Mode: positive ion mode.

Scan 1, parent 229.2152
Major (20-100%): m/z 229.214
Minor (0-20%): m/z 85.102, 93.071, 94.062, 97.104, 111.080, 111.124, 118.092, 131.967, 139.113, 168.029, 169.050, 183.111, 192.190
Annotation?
Ion formula probably C14H29O2+. A better scan would help confirm this. Retention 67 s.

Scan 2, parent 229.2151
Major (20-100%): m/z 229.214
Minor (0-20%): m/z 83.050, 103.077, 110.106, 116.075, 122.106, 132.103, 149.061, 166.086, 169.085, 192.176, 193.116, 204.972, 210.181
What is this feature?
Ion formula probably C14H29O2+. Retention 69 s.

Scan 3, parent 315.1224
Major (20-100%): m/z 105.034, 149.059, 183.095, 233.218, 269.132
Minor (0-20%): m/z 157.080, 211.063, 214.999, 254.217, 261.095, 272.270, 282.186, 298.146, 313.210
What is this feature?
C18H19O5+; most likely C18H18O5 as [M+H]+. No structure assigned. Retention 74 s.

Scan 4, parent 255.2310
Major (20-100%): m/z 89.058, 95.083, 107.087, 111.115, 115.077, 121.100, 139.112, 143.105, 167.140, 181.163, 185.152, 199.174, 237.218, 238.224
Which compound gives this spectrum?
The ion is C16H31O2+. Some main peaks are unassigned, so the spectrum may be mixed. Retention 82 s.

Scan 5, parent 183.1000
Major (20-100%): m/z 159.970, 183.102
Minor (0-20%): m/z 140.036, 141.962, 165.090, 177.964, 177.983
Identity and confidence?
Reads as inorganic or metal-containing ion. Retention 82 s.

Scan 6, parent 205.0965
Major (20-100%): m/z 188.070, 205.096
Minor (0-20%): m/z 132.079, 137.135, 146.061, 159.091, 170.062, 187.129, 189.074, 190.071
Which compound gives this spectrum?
Likely Tryptophan, NC(Cc1c[nH]c2ccccc12)C(=O)O (C11H12N2O2, [M+H]+). Retention 83 s.
Assigned peaks: 205.096 C11H13N2O2+ precursor; 188.070 C11H10NO2+ (loss of NH3); 159.091 C10H11N2+ tryptophan immonium; 146.061 C9H8NO+ (loss of C2H5NO)
Chance of each structure for C11H12N2O2 [M+H]+: Tryptophan, NC(Cc1c[nH]c2ccccc12)C(=O)O: 0.81; not listed: 0.19

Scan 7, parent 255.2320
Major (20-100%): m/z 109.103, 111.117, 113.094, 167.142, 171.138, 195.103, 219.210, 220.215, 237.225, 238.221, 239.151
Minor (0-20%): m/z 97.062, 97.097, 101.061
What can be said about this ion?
C16H31O2+; most likely C16H30O2 as [M+H]+. No structure assigned. Retention 83 s.

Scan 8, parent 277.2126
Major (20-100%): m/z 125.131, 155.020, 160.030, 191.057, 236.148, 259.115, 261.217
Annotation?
The ion is C16H30NaO2+. Another ion of the same compound would help confirm this. Retention 83 s.

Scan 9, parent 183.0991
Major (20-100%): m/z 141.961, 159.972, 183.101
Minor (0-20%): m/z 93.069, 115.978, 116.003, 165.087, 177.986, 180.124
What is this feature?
Reads as inorganic or metal-containing ion. A better scan would help confirm this. Retention 83 s.

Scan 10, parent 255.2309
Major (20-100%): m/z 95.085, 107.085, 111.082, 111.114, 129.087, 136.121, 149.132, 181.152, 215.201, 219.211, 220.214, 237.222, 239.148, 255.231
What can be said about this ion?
The ion is C16H31O2+. Retention 84 s.

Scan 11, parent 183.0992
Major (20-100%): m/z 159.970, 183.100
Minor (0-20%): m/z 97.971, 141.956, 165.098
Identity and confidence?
Reads as inorganic or metal-containing ion. A better scan would help confirm this. Retention 85 s.

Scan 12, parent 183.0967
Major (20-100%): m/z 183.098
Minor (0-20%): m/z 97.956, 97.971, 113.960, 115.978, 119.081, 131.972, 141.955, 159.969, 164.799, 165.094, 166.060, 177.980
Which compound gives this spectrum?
Reads as inorganic or metal-containing ion. Retention 86 s.

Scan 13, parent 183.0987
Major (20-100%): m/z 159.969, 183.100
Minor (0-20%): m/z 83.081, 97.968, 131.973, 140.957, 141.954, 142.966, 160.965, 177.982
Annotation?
Reads as inorganic or metal-containing ion. Retention 88 s.

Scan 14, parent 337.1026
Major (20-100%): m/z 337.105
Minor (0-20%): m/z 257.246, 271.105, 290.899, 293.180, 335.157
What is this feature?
Ion formula probably C18H18NaO5+. Another ion of the same compound would help confirm this. Retention 90 s.

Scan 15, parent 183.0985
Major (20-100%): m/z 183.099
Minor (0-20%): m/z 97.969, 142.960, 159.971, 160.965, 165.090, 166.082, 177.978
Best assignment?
Reads as inorganic or metal-containing ion. A better scan would help confirm this. Retention 91 s.

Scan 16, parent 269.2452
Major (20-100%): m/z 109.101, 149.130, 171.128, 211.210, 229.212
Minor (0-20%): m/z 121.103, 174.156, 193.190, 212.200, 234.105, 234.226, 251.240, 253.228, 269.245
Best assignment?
Ion formula probably C17H33O2+. A better scan would help confirm this. Some main peaks are unassigned, so the spectrum may be mixed. Retention 99 s.

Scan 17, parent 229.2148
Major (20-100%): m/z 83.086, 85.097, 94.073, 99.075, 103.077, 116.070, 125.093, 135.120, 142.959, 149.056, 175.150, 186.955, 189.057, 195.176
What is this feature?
Fragments with one fitting formula: 83.086 C6H11+. Retention 99 s.

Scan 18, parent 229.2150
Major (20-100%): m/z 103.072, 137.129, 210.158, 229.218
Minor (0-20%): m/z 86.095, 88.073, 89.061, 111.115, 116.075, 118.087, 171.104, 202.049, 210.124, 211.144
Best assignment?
No annotation. Retention 101 s.

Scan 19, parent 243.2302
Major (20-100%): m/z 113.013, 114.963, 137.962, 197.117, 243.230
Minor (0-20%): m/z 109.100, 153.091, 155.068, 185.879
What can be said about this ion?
Ion formula probably C15H31O2+. A better scan would help confirm this. Some main peaks are unassigned, so the spectrum may be mixed. Retention 101 s.

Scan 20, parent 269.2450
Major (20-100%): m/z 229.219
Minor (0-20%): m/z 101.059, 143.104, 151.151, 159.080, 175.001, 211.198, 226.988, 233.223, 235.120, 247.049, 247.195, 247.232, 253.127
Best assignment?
Ion formula probably C17H33O2+. A better scan would help confirm this. Some main peaks are unassigned, so the spectrum may be mixed. Retention 103 s.

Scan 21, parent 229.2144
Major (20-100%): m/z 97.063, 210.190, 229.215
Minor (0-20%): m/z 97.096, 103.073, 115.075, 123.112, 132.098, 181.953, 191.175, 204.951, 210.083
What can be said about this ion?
Ion formula probably C14H29O2+. A better scan would help confirm this. Retention 104 s.

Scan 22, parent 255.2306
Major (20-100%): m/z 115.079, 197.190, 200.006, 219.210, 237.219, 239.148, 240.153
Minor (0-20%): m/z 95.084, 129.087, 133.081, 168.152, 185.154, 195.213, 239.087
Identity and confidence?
C16H31O2+; most likely C16H30O2 as [M+H]+. No structure assigned. Some main peaks are unassigned, so the spectrum may be mixed. Retention 106 s.

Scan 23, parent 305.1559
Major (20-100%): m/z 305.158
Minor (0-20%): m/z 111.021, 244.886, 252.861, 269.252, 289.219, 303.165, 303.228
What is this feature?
Ion formula probably C12H26NaO7+. Another ion of the same compound would help confirm this. Retention 107 s.

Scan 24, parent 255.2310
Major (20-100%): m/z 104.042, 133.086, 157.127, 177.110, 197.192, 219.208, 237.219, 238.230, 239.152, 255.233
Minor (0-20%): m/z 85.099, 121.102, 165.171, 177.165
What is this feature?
The ion is C16H31O2+. Retention 108 s.

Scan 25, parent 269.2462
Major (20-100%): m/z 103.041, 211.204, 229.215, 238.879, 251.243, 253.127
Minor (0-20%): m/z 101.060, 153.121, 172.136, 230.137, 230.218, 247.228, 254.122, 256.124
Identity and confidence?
Ion formula probably C17H33O2+. A better scan would help confirm this. Some main peaks are unassigned, so the spectrum may be mixed. Retention 108 s.

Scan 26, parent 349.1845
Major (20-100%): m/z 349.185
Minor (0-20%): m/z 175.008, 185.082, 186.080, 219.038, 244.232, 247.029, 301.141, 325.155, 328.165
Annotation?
Ion formula probably C18H23F2N4O+. A better scan would help confirm this. Retention 110 s.

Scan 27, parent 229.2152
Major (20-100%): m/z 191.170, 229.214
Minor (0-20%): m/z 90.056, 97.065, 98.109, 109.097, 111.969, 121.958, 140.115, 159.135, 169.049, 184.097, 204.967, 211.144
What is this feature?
Ion formula probably C14H29O2+. A better scan would help confirm this. Retention 111 s.

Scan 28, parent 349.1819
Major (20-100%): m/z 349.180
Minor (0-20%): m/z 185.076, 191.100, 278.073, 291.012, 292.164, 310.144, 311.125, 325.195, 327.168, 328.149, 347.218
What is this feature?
Ion formula probably C18H23F2N4O+. A better scan would help confirm this. Retention 112 s.

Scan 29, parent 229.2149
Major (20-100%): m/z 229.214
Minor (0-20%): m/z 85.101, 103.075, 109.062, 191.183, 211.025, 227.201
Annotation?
Ion formula probably C14H29O2+. Retention 113 s.

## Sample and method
Organism: Homo sapiens
MS platform: maXis
Preparation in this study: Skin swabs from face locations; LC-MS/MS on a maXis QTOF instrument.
This injection: time: day 14, 84 hours after use; treatment: Colgate facial cleanser; material: facial skin swab
Project: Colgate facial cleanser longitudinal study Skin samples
